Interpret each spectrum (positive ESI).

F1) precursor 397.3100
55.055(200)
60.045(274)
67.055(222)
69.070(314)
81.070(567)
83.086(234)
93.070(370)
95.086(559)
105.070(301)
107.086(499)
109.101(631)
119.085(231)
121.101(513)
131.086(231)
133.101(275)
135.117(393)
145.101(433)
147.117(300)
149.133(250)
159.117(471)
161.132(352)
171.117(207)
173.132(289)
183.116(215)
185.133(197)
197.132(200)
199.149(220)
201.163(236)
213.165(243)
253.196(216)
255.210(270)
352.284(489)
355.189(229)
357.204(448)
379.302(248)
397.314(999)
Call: Low-mass fragments fit 171.117 C13H15+, 161.132 C12H17+, 159.117 C12H15+, 149.133 C11H17+, 147.117 C11H15+, 145.101 C11H13+, 135.117 C10H15+, 133.101 C10H13+, 131.086 C10H11+, 121.101 C9H13+, 119.085 C9H11+, 109.101 C8H13+, 107.086 C8H11+, 105.070 C8H9+, 95.086 C7H11+, 93.070 C7H9+, 83.086 C6H11+, 81.070 C6H9+, 69.070 C5H9+, 67.055 C5H7+, 60.045 C2H6NO+, 55.055 C4H7+. Retention time: 242 s.

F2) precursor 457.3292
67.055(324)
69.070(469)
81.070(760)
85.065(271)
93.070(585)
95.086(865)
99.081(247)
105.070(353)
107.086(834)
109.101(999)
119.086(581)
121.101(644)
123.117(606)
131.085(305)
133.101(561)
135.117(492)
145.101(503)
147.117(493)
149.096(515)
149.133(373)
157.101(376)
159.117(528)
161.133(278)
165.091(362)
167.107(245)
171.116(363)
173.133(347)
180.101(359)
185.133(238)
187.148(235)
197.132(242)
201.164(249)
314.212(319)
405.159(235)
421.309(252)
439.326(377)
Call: Best ion formula, uncertain: C29H45O4+. A better scan would help confirm this. Estimated probability 0.73. Retention time: 242 s.
Annotated peaks: 67.055 C5H7+; 69.070 C5H9+; 81.070 C6H9+; 85.065 C5H9O+; 93.070 C7H9+; 95.086 C7H11+; 99.081 C6H11O+; 105.070 C8H9+; 107.086 C8H11+; 109.101 C8H13+; 119.086 C9H11+; 121.101 C9H13+; 123.117 C9H15+; 131.085 C10H11+; 133.101 C10H13+; 135.117 C10H15+; 145.101 C11H13+; 147.117 C11H15+; 149.096 C10H13O+; 149.133 C11H17+; 157.101 C12H13+; 159.117 C12H15+; 161.133 C12H17+; 165.091 C10H13O2+; 167.107 C10H15O2+; 171.116 C13H15+; 173.133 C13H17+; 185.133 C14H17+; 187.148 C14H19+; 197.132 C15H17+; 201.164 C15H21+; 421.309 C29H41O2+
Ranked candidates: CC(C)=CCCC1=C2C(CC3(C)C2CC(O)C2C4(C)CCC(O)C(C)C4CCC23C)OC1=O as [M+H]+, p=9%; 16-Desacetylfusidic acid, CC(C)=CCCC(C(=O)O)=C1C(O)CC2(C)C1CC(O)C1C3(C)CCC(O)C(C)C3CCC12C as [M+H-H2O]+, p=3%; other, p=88%

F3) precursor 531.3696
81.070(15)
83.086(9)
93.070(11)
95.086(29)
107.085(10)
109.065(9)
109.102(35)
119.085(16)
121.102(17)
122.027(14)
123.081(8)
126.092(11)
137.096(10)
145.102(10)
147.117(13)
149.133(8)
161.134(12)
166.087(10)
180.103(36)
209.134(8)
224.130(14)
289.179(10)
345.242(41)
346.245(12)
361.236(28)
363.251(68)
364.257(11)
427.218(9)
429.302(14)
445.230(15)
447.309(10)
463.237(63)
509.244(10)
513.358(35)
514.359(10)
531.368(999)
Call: Best ion formula, uncertain: C32H51O6+. A better scan would help confirm this. Estimated probability 0.67. Retention time: 243 s.
Annotated peaks: 81.070 C6H9+; 83.086 C6H11+; 93.070 C7H9+; 95.086 C7H11+; 107.085 C8H11+; 109.065 C7H9O+; 109.102 C8H13+; 119.085 C9H11+; 121.102 C9H13+; 123.081 C8H11O+; 137.096 C9H13O+; 145.102 C11H13+; 147.117 C11H15+; 149.133 C11H17+; 161.134 C12H17+; 209.134 C16H17+; 289.179 C18H25O3+; 345.242 C22H33O3+; 361.236 C22H33O4+; 363.251 C22H35O4+; 429.302 C27H41O4+; 447.309 C27H43O5+; 513.358 C32H49O5+; 531.368 precursor

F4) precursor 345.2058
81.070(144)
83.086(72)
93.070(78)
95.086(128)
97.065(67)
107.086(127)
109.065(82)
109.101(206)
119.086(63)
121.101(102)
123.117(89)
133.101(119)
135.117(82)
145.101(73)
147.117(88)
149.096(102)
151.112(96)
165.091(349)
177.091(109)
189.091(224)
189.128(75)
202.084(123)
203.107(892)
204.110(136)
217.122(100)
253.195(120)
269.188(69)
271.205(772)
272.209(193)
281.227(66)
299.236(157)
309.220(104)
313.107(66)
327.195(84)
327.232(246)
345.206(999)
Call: C21H29O4+; most likely C21H28O4 as [M+H]+. No structure assigned. Estimated probability 0.78. Retention time: 245 s.
Annotated peaks: 81.070 C6H9+; 83.086 C6H11+; 93.070 C7H9+; 95.086 C7H11+; 97.065 C6H9O+; 107.086 C8H11+; 109.065 C7H9O+; 109.101 C8H13+; 119.086 C9H11+; 121.101 C9H13+; 123.117 C9H15+; 133.101 C10H13+; 135.117 C10H15+; 145.101 C11H13+; 147.117 C11H15+; 149.096 C10H13O+; 151.112 C10H15O+; 165.091 C10H13O2+; 177.091 C11H13O2+; 189.091 C12H13O2+; 189.128 C13H17O+; 203.107 C13H15O2+; 217.122 C14H17O2+; 253.195 C19H25+; 271.205 C19H27O+; 327.195 C21H27O3+; 345.206 precursor
Ranked candidates for C21H28O4 [M+H]+: CC(=CCCC1(C)C=Cc2c(C)c(O)c(C)c(C)c2O1)CCC(=O)O (in silico), p=15%; other, p=85%

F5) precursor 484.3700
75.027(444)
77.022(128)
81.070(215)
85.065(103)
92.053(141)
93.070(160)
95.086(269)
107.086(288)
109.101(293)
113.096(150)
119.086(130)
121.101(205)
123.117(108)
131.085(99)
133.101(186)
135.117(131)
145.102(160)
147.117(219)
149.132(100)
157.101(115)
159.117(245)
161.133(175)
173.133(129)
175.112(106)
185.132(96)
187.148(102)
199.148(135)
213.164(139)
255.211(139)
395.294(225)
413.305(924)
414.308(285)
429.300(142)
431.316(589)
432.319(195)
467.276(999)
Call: Low-mass fragments fit 173.133 C13H17+, 161.133 C12H17+, 159.117 C12H15+, 157.101 C12H13+, 149.132 C11H17+, 147.117 C11H15+, 145.102 C11H13+, 135.117 C10H15+, 133.101 C10H13+, 131.085 C10H11+, 123.117 C9H15+, 121.101 C9H13+, 119.086 C9H11+, 109.101 C8H13+, 107.086 C8H11+, 95.086 C7H11+, 93.070 C7H9+, 81.070 C6H9+. Retention time: 245 s.

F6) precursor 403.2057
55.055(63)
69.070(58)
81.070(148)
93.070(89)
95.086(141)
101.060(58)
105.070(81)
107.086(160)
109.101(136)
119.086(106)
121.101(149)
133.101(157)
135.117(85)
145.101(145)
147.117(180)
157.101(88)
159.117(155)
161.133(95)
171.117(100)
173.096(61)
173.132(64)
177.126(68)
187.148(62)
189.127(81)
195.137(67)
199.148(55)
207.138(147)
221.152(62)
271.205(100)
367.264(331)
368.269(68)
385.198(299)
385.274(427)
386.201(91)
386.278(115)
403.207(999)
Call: Low-mass fragments fit 173.132 C13H17+, 171.117 C13H15+, 161.133 C12H17+, 159.117 C12H15+, 157.101 C12H13+, 147.117 C11H15+, 145.101 C11H13+, 135.117 C10H15+, 133.101 C10H13+, 121.101 C9H13+, 119.086 C9H11+, 109.101 C8H13+, 107.086 C8H11+, 105.070 C8H9+, 95.086 C7H11+, 93.070 C7H9+, 81.070 C6H9+, 69.070 C5H9+, 55.055 C4H7+. Retention time: 245 s.

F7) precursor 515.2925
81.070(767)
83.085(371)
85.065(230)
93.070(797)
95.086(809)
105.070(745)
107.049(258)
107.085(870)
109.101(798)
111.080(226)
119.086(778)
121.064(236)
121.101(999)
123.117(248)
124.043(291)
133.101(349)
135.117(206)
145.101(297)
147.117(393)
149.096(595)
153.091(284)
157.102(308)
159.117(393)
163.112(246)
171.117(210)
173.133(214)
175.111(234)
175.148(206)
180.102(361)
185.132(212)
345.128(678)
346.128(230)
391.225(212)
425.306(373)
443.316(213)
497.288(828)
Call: Low-mass fragments fit 173.133 C13H17+, 171.117 C13H15+, 163.112 C11H15O+, 159.117 C12H15+, 157.102 C12H13+, 147.117 C11H15+, 145.101 C11H13+, 135.117 C10H15+, 133.101 C10H13+, 123.117 C9H15+, 121.101 C9H13+, 119.086 C9H11+, 109.101 C8H13+, 107.085 C8H11+, 105.070 C8H9+, 95.086 C7H11+, 93.070 C7H9+, 83.085 C6H11+, 81.070 C6H9+. Retention time: 246 s.

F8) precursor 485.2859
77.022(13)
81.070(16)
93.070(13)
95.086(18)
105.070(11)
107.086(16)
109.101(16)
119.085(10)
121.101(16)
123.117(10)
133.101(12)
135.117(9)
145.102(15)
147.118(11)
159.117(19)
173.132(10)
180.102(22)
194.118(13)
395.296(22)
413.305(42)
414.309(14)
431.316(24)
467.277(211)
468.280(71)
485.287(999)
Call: C27H42NaO6+; most likely C27H42O6 as [M+Na]+. No structure assigned. A better scan would help confirm this. Estimated probability 0.79. Retention time: 247 s.
Annotated peaks: 77.022 C2H5O3+; 81.070 C6H9+; 93.070 C7H9+; 95.086 C7H11+; 105.070 C8H9+; 107.086 C8H11+; 109.101 C8H13+; 119.085 C9H11+; 121.101 C9H13+; 123.117 C9H15+; 133.101 C10H13+; 135.117 C10H15+; 145.102 C11H13+; 147.118 C11H15+; 159.117 C12H15+; 173.132 C13H17+; 467.277 C27H40NaO5+; 485.287 precursor

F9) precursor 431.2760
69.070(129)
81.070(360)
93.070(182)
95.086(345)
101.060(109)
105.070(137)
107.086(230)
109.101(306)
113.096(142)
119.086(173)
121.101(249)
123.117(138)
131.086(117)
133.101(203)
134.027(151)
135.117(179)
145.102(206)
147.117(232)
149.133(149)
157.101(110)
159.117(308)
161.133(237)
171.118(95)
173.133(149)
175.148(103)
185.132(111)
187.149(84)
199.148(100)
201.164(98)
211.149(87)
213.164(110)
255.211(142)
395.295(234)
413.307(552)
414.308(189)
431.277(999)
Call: C24H40NaO5+; most likely C24H40O5 as [M+Na]+. No structure assigned. Likely class: Steroids and steroid derivatives. Estimated probability 0.94. Retention time: 247 s.
Annotated peaks: 69.070 C5H9+; 81.070 C6H9+; 93.070 C7H9+; 95.086 C7H11+; 101.060 C5H9O2+; 105.070 C8H9+; 107.086 C8H11+; 109.101 C8H13+; 113.096 C7H13O+; 119.086 C9H11+; 121.101 C9H13+; 123.117 C9H15+; 131.086 C10H11+; 133.101 C10H13+; 135.117 C10H15+; 145.102 C11H13+; 147.117 C11H15+; 149.133 C11H17+; 157.101 C12H13+; 159.117 C12H15+; 161.133 C12H17+; 171.118 C13H15+; 173.133 C13H17+; 175.148 C13H19+; 185.132 C14H17+; 187.149 C14H19+; 199.148 C15H19+; 201.164 C15H21+; 211.149 C16H19+; 213.164 C16H21+; 255.211 C19H27+; 431.277 precursor

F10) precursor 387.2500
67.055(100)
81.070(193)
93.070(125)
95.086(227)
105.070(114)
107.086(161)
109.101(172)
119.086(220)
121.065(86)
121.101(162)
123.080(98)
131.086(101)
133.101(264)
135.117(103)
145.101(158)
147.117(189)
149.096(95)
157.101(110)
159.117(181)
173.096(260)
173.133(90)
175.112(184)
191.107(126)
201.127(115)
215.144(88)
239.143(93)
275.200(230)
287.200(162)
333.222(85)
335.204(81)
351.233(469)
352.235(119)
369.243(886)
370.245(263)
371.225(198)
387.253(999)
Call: C24H35O4+; most likely C24H34O4 as [M+H]+. No structure assigned. Likely class: Steroids and steroid derivatives. Estimated probability 0.85. Retention time: 247 s.
Annotated peaks: 67.055 C5H7+; 81.070 C6H9+; 93.070 C7H9+; 95.086 C7H11+; 105.070 C8H9+; 107.086 C8H11+; 109.101 C8H13+; 119.086 C9H11+; 121.065 C8H9O+; 121.101 C9H13+; 123.080 C8H11O+; 131.086 C10H11+; 133.101 C10H13+; 135.117 C10H15+; 145.101 C11H13+; 147.117 C11H15+; 149.096 C10H13O+; 157.101 C12H13+; 159.117 C12H15+; 173.096 C12H13O+; 173.133 C13H17+; 175.112 C12H15O+; 191.107 C12H15O2+; 201.127 C14H17O+; 215.144 C15H19O+; 239.143 C17H19O+; 275.200 C18H27O2+; 287.200 C19H27O2+; 333.222 C24H29O+; 351.233 C24H31O2+; 369.243 C24H33O3+; 387.253 precursor

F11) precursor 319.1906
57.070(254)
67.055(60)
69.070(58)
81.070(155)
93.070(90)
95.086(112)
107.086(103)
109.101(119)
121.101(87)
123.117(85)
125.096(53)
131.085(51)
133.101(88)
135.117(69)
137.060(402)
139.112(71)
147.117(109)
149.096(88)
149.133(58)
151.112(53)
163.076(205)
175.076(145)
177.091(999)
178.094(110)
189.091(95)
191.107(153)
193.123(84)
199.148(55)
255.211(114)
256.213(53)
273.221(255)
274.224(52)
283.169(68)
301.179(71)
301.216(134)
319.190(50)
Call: C19H27O4+; most likely C19H26O4 as [M+H]+. No structure assigned. Estimated probability 0.77. Retention time: 248 s.
Annotated peaks: 57.070 C4H9+; 67.055 C5H7+; 69.070 C5H9+; 81.070 C6H9+; 93.070 C7H9+; 95.086 C7H11+; 107.086 C8H11+; 109.101 C8H13+; 121.101 C9H13+; 123.117 C9H15+; 125.096 C8H13O+; 131.085 C10H11+; 133.101 C10H13+; 135.117 C10H15+; 137.060 C8H9O2+; 139.112 C9H15O+; 147.117 C11H15+; 149.096 C10H13O+; 149.133 C11H17+; 151.112 C10H15O+; 163.076 C10H11O2+; 175.076 C11H11O2+; 177.091 C11H13O2+; 189.091 C12H13O2+; 191.107 C12H15O2+; 193.123 C12H17O2+; 199.148 C15H19+; 283.169 C19H23O2+; 301.179 C19H25O3+; 319.190 precursor

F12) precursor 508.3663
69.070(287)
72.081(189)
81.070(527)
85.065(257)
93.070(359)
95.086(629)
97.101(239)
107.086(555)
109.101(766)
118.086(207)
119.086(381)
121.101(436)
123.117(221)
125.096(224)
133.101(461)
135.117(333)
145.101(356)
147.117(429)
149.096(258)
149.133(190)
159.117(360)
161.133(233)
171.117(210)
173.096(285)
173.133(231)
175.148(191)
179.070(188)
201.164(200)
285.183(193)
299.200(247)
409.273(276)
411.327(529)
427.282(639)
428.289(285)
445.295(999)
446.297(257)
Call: Best ion formula, uncertain: C29H50NO6+. A better scan would help confirm this. Estimated probability 0.68. Retention time: 248 s.
Annotated peaks: 69.070 C5H9+; 81.070 C6H9+; 85.065 C5H9O+; 93.070 C7H9+; 95.086 C7H11+; 97.101 C7H13+; 107.086 C8H11+; 109.101 C8H13+; 119.086 C9H11+; 121.101 C9H13+; 123.117 C9H15+; 125.096 C8H13O+; 133.101 C10H13+; 135.117 C10H15+; 145.101 C11H13+; 147.117 C11H15+; 149.096 C10H13O+; 149.133 C11H17+; 159.117 C12H15+; 161.133 C12H17+; 171.117 C13H15+; 173.096 C12H13O+; 173.133 C13H17+; 175.148 C13H19+; 179.070 C10H11O3+; 201.164 C15H21+; 409.273 C27H37O3+; 411.327 C28H43O2+; 445.295 C27H41O5+

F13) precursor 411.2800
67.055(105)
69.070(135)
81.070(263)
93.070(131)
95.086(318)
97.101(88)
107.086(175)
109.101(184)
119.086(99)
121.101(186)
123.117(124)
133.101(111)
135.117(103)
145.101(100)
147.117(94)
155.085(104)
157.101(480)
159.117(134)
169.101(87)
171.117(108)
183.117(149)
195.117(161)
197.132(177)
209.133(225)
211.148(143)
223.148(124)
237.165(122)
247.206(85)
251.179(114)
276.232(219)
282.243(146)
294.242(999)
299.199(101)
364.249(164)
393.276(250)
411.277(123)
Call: Low-mass fragments fit 171.117 C13H15+, 169.101 C13H13+, 159.117 C12H15+, 157.101 C12H13+, 155.085 C12H11+, 147.117 C11H15+, 145.101 C11H13+, 135.117 C10H15+, 133.101 C10H13+, 123.117 C9H15+, 121.101 C9H13+, 119.086 C9H11+, 109.101 C8H13+, 107.086 C8H11+, 97.101 C7H13+, 95.086 C7H11+, 93.070 C7H9+, 81.070 C6H9+, 69.070 C5H9+, 67.055 C5H7+. Retention time: 248 s.

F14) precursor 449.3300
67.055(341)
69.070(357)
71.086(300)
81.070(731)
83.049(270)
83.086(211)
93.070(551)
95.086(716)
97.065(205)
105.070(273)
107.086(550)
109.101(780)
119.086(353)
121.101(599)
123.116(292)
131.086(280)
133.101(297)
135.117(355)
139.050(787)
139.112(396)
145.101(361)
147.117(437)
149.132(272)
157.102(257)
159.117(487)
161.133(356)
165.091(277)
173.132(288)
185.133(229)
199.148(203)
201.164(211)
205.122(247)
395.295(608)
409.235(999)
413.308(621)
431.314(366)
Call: Neutral losses: 2 H2O to 413.308. Low-mass fragments fit 173.132 C13H17+, 161.133 C12H17+, 159.117 C12H15+, 157.102 C12H13+, 149.132 C11H17+, 147.117 C11H15+, 145.101 C11H13+, 139.050 C6H7N2O2+, 135.117 C10H15+, 133.101 C10H13+, 131.086 C10H11+, 123.116 C9H15+, 121.101 C9H13+, 119.086 C9H11+, 109.101 C8H13+, 107.086 C8H11+, 105.070 C8H9+, 95.086 C7H11+, 93.070 C7H9+, 83.086 C6H11+, 81.070 C6H9+, 71.086 C5H11+, 69.070 C5H9+, 67.055 C5H7+. Retention time: 248 s.

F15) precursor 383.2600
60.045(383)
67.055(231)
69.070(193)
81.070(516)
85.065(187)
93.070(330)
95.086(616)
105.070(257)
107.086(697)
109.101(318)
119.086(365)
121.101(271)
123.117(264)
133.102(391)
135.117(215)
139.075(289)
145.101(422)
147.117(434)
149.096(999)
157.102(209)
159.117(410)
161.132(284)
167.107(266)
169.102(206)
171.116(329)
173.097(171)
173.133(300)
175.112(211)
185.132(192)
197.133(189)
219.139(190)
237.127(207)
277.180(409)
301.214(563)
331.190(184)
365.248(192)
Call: Best ion formula, uncertain: C25H35O3+. Another ion of the same compound would help confirm this. Estimated probability 0.75. Retention time: 248 s.
Annotated peaks: 67.055 C5H7+; 69.070 C5H9+; 81.070 C6H9+; 85.065 C5H9O+; 93.070 C7H9+; 95.086 C7H11+; 105.070 C8H9+; 107.086 C8H11+; 109.101 C8H13+; 119.086 C9H11+; 121.101 C9H13+; 123.117 C9H15+; 133.102 C10H13+; 135.117 C10H15+; 139.075 C8H11O2+; 145.101 C11H13+; 147.117 C11H15+; 149.096 C10H13O+; 157.102 C12H13+; 159.117 C12H15+; 161.132 C12H17+; 167.107 C10H15O2+; 169.102 C13H13+; 171.116 C13H15+; 173.097 C12H13O+; 173.133 C13H17+; 175.112 C12H15O+; 185.132 C14H17+; 197.133 C15H17+; 219.139 C14H19O2+; 237.127 C17H17O+; 277.180 C17H25O3+; 365.248 C25H33O2+

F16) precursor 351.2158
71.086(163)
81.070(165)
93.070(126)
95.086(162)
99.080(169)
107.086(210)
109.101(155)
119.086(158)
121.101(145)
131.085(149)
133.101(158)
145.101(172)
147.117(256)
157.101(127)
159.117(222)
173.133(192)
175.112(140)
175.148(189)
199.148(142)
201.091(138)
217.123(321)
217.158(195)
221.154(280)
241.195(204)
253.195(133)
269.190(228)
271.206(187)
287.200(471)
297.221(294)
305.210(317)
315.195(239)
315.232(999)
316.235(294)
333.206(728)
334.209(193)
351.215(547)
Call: C20H31O5+; most likely C20H30O5 as [M+H]+. No structure assigned. Estimated probability 0.77. Retention time: 250 s.
Annotated peaks: 71.086 C5H11+; 81.070 C6H9+; 93.070 C7H9+; 95.086 C7H11+; 99.080 C6H11O+; 107.086 C8H11+; 109.101 C8H13+; 119.086 C9H11+; 121.101 C9H13+; 131.085 C10H11+; 133.101 C10H13+; 145.101 C11H13+; 147.117 C11H15+; 157.101 C12H13+; 159.117 C12H15+; 173.133 C13H17+; 175.112 C12H15O+; 175.148 C13H19+; 199.148 C15H19+; 217.123 C14H17O2+; 217.158 C15H21O+; 221.154 C14H21O2+; 241.195 C18H25+; 253.195 C19H25+; 269.190 C19H25O+; 271.206 C19H27O+; 287.200 C19H27O2+; 305.210 C19H29O3+; 315.195 C20H27O3+; 333.206 C20H29O4+; 351.215 precursor
Ranked candidates for C20H30O5 [M+H]+: 15-dehydro-prostaglandin I2, CCCCCC(=O)C=CC1C(O)CC2OC(=CCCCC(=O)O)CC21, p=48%; other, p=52%

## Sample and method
Sample origin: Rattus norvegicus
Acquired on: Q Exactive
Material: feces
Project: ONR RatStudy
